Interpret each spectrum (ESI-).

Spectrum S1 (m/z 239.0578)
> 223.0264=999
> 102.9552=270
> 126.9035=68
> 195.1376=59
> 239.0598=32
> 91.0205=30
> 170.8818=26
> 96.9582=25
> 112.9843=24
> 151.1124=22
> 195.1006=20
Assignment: Ranked ion formulas (unconfirmed): C11H12ClN2O2- 0.14. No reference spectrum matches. It comes off at 7.0 min. CE 25.

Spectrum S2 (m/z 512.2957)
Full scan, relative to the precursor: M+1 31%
> 227.2000=999 <C14H27O2->
> 452.2759=974 <C21H43NO7P- (loss of C2H4O2)>
> 301.5322=118
> 301.5690=94
> 224.0677=85 <C7H15NO5P->
> 87.3969=58
Assignment: A weak lead: LPC 14:0, C22H46NO7P, [M+HCOO]-. Confidence 0.67. It comes off at 1.5 min. CE 25.

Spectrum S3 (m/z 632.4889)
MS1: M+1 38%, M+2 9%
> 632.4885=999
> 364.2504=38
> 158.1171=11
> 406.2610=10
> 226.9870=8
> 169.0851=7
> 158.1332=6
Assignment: Ranked ion formulas (unconfirmed): C35H70NO6S- 0.42. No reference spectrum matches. It comes off at 7.7 min. CE 25.

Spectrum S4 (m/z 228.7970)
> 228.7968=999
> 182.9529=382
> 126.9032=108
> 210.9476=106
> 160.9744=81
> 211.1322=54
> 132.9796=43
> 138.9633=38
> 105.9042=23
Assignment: Likely inorganic or metal-containing ion. Confidence 0.80. The spectrum may be mixed. It comes off at 2.8 min. CE 25.

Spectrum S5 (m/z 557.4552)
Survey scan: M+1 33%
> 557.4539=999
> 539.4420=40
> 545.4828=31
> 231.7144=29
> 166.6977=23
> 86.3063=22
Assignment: Composition C36H61O4-; not identified further. This scan alone may not settle the call. It comes off at 8.2 min. CE 25.

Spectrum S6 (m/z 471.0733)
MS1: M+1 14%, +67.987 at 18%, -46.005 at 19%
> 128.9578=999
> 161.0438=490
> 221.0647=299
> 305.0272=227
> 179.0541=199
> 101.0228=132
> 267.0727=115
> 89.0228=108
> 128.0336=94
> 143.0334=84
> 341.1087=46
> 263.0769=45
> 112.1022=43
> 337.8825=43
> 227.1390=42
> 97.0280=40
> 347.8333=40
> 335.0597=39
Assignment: No formula scored well. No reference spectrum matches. It comes off at 1.0 min. CE 25.

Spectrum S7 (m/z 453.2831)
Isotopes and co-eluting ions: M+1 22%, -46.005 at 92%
> 407.2765=999 <C24H39O5- (loss of CH2O2)>
> 112.9845=132
> 231.5446=126
> 98.2667=113
> 84.2784=101
> 88.5239=93
> 103.5768=86
Assignment: Composition C25H41O7-; not identified further. Class: Steroids and steroid derivatives. Confidence 0.99. It comes off at 1.4 min. CE 25.

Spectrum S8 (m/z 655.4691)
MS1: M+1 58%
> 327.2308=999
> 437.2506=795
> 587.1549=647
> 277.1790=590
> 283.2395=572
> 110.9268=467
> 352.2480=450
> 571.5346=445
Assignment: Tentative composition C44H63O4-. Much of the strong signal is not assigned to this ion. It comes off at 3.1 min. CE 25.

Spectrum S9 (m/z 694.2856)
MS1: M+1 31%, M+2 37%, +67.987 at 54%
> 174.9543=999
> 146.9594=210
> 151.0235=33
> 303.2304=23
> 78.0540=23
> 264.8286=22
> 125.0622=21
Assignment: Ranked ion formulas (unconfirmed): C37H45ClN3O8- 0.09. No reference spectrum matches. It comes off at 1.7 min. CE 25.

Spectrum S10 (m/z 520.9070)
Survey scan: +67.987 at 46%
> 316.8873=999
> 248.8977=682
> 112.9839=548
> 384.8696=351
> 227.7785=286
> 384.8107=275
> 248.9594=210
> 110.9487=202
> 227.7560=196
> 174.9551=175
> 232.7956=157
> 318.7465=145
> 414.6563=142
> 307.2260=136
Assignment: Likely inorganic or metal-containing ion. Confidence 0.80. It comes off at 0.7 min. CE 25.

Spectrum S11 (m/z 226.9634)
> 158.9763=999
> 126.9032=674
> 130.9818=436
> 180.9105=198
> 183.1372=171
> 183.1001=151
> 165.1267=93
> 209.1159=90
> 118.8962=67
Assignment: Likely inorganic or metal-containing ion. Confidence 0.80. The spectrum may be mixed. It comes off at 1.6 min. CE 25.

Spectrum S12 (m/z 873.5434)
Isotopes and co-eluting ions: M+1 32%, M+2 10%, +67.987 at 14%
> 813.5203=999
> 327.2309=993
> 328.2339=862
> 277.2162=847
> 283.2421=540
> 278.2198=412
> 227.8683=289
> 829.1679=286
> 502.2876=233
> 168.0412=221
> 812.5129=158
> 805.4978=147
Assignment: Composition C49H79NO10P-; not identified further. The selected precursor is its M+1 isotope peak. It comes off at 7.0 min. CE 25.

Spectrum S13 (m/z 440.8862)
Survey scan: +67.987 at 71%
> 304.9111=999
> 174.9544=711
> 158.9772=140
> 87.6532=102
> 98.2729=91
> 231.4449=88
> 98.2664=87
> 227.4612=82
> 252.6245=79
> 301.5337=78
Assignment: Likely inorganic or metal-containing ion. This scan alone may not settle the call. Confidence 0.78. It comes off at 6.8 min. CE 25.

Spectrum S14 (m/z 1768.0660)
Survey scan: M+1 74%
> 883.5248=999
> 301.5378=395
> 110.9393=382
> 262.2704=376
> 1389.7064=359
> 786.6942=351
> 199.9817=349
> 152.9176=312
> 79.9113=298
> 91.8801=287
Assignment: Tentative composition C94H161O26P2-. This ion alone may not settle the call. Much of the strong signal is not assigned to this ion. It comes off at 8.0 min. CE 25.

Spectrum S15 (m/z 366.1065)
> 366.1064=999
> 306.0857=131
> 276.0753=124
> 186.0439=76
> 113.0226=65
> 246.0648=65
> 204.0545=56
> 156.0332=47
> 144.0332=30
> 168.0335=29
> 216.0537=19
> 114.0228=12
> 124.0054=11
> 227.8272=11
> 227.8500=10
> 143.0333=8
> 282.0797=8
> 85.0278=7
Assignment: Neutral losses: C2H4O2 to 306.0857, C6H10O5 to 204.0545, C6H12O6 to 186.0439. No formula scored well. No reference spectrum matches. It comes off at 1.0 min. CE 25.

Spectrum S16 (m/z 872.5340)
> 303.2309=999 <C20H31O2->
> 736.4883=711
> 253.2154=296 <C16H29O2->
> 872.5320=234 <C47H80NNaO10P- (precursor)>
> 450.2609=107 <C28H36NO4->
> 804.4724=104 <C42H72NNaO10P- (loss of C5H8)>
> 112.9838=81 <C2H2NaO4->
> 269.2464=67 <C17H33O2->
> 303.2698=56
> 241.0082=56 <C4H11NaO8P->
> 259.2420=43 <C19H31->
> 405.2402=42 <C27H33O3->
> 826.4636=39
> 98.0546=37
> 868.6509=37
> 329.7323=35
> 130.0514=35
> 429.0028=34
Assignment: Tentative composition C47H80NNaO10P-. This ion alone may not settle the call. Confidence 0.62. The spectrum may be mixed. It comes off at 8.3 min. CE 25.

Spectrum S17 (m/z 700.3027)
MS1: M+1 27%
> 112.9838=999
> 180.9710=93 <CH4F2O6P->
> 89.0225=42
> 504.3065=39
> 157.0103=38
> 96.9586=34
> 586.2331=32
> 274.9109=30
> 413.2394=29
> 203.0376=28
> 271.3239=25
> 95.9233=23
> 99.8719=23
Assignment: Tentative composition C31H50F3NO11P-. This ion alone may not settle the call. Confidence 0.67. It comes off at 1.7 min. CE 25.

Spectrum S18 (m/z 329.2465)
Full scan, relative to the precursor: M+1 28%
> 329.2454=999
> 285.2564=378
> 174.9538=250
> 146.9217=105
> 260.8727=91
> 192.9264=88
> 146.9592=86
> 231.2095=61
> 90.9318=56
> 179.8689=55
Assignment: Tentative composition C22H33O2-. It comes off at 3.8 min. CE 25.

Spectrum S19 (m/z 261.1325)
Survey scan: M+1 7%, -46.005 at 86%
> 187.0957=999 <C9H15O4- (loss of C3H6O2)>
> 261.1330=525 <C12H21O6- (precursor)>
> 125.0953=433 <C8H13O->
> 214.9243=137
> 90.9315=65
> 146.9223=56
> 231.7342=54
> 108.1016=43
> 176.8974=43
Assignment: Tentative composition C12H21O6-. Confidence 0.51. It comes off at 3.5 min. CE 25.

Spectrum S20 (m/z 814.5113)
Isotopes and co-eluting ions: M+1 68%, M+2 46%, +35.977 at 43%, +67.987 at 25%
> 301.2151=999 <C20H29O2->
> 764.5172=520
> 255.2307=472 <C16H31O2->
> 303.2314=199 <C20H31O2->
> 279.2319=129
> 152.1404=106
> 257.2260=105 <C19H29->
> 480.3052=103
> 327.2320=102
> 448.1004=87
Assignment: Tentative composition C44H78ClNO8P-. Class: Glycerophospholipids. Confidence 0.70. It comes off at 8.2 min. CE 25.

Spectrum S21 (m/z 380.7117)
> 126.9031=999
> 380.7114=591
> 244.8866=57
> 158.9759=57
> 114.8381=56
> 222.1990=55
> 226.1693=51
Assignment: Likely inorganic or metal-containing ion. Confidence 0.65. It comes off at 6.0 min. CE 25.

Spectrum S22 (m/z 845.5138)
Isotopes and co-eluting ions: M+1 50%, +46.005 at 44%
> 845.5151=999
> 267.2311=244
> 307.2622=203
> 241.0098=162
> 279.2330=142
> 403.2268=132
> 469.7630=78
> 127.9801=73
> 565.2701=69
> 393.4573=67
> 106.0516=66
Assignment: Lipid PI 35:3 (C44H79O13P, [M-H]-); chains and positions are not fixed. It comes off at 7.6 min. CE 25.

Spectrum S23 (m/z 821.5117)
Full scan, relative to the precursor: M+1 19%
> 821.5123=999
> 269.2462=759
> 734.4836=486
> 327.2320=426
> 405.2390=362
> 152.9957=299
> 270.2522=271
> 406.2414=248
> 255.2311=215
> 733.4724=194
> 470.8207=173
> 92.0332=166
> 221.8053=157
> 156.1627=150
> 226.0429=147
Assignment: Composition C45H75NO10P-; not identified further. The selected precursor is its M+1 isotope peak. It comes off at 8.4 min. CE 25.

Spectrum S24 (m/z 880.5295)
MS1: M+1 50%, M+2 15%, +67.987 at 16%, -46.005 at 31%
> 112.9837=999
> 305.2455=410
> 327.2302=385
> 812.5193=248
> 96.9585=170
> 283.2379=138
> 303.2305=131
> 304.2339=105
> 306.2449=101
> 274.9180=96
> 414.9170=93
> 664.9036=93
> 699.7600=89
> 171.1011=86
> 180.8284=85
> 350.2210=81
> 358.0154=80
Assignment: Tentative composition C47H79NO12P-. It comes off at 8.4 min. CE 25.

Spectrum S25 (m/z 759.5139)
> 281.2463=999 <C18H33O2->
> 267.2307=983 <C17H31O2->
> 759.5135=472 <C41H76O10P- (precursor)>
> 340.4161=110
> 226.7953=93
> 78.0892=78
Assignment: Ion C41H76O10P-, likely [M-H]- of C41H77O10P; structure open. Confidence 0.81. It comes off at 8.0 min. CE 25.

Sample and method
Acquired on: Thermo Q Exactive Plus Orbitrap
Study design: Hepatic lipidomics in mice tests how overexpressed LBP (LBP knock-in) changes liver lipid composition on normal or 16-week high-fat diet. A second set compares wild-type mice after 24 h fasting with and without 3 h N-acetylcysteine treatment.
Run type: pooled QC
Method: negative mode, reversed phase C18
Sample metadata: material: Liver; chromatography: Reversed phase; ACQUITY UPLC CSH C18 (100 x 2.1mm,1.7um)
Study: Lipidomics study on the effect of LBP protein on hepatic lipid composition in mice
